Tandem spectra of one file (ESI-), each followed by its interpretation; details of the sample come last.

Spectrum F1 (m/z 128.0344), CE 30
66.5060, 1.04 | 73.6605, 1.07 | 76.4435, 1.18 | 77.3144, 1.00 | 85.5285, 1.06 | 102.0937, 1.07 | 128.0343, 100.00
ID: Best ion formula, uncertain: C5H6NO3-. This scan alone may not settle the call. tR 6.8 min.

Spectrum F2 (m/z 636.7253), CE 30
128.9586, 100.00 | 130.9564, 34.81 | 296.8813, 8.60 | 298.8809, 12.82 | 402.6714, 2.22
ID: Likely inorganic or metal-containing ion. tR 6.9 min.

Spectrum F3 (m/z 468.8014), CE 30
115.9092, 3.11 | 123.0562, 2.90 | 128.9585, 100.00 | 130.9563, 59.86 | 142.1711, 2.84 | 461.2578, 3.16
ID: Likely inorganic or metal-containing ion. tR 6.9 min.

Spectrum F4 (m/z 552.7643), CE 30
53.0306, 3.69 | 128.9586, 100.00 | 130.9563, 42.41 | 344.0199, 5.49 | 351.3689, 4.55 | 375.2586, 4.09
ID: Likely inorganic or metal-containing ion. tR 6.9 min.

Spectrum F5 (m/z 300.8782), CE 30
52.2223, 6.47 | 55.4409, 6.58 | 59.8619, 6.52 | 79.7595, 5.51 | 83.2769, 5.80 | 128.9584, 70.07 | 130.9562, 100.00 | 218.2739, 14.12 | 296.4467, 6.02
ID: Likely inorganic or metal-containing ion. This scan alone may not settle the call. tR 6.9 min.

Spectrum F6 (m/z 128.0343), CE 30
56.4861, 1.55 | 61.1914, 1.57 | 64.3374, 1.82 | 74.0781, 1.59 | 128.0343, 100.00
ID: Ion formula C5H6NO3-; adduct and structure open. This scan alone may not settle the call. tR 6.9 min.

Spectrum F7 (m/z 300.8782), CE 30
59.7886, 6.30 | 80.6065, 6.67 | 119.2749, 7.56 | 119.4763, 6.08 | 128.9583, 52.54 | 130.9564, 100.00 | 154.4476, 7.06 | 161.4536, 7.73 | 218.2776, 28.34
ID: Likely inorganic or metal-containing ion. This scan alone may not settle the call. tR 6.8 min.

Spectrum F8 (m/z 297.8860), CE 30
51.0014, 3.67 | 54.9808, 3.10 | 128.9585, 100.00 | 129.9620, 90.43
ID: Likely inorganic or metal-containing ion. tR 6.9 min.

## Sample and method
Organism or sample type: Arabidopsis thaliana
Mass spectrometer: Thermo Q Exactive HF hybrid Orbitrap
Material: plant tissue
Method: HILIC amide, negative mode
Title: Arabidopsis Nit1 knockout metabolomics
